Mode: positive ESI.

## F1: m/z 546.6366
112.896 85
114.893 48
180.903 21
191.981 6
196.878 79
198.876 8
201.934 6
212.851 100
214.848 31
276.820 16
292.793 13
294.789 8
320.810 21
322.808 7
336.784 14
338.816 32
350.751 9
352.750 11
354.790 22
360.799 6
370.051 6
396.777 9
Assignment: Reads as inorganic or metal-containing ion. It comes off at 0.2 min.

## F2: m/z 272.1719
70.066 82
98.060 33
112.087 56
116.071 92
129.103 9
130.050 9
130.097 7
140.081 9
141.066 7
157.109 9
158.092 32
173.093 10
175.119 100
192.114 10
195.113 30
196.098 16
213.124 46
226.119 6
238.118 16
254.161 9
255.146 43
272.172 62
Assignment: Likely Prolylarginine, N=C(N)NCCCC(NC(=O)C1CCCN1)C(=O)O or a close isomer (C11H21N5O3, [M+H]+). Class: Carboxylic acids and derivatives. It comes off at 0.3 min.
Peak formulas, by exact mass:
  70.066 C4H8N+
  98.060 C5H8NO+
  112.087 C5H10N3+
  116.071 C5H10NO2+
  129.103 C6H13N2O+
  130.050 C5H8NO3+
  130.097 C5H12N3O+
  141.066 C6H9N2O2+
  157.109 C6H13N4O+
  158.092 C6H12N3O2+
  173.093 C7H13N2O3+
  175.119 C6H15N4O2+
  192.114 C10H14N3O+
  195.113 C10H15N2O2+
  213.124 C10H17N2O3+
  226.119 C10H16N3O3+
  254.161 C11H20N5O2+
  255.146 C11H19N4O3+
  272.172 C11H22N5O3+ (precursor)
Structure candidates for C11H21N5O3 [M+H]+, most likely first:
  NC(N)=NCCCC(N)C(=O)N1CCCC1C(=O)O (0.21)
  Prolylarginine, N=C(N)NCCCC(NC(=O)C1CCCN1)C(=O)O (0.06)
  something else (0.73)

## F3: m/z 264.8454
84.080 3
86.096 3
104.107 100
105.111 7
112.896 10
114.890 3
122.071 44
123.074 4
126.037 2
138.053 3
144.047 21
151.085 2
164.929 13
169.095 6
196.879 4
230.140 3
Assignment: Reads as inorganic or metal-containing ion. A better scan would help confirm this. It comes off at 0.3 min.

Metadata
Species: Homo sapiens
MS platform: maXis
Treatment: before tooth brushing
Time: time point 1
Extract: methanol
Material: saliva
Data set: SEED - Saliva Metabolomics
MassIVE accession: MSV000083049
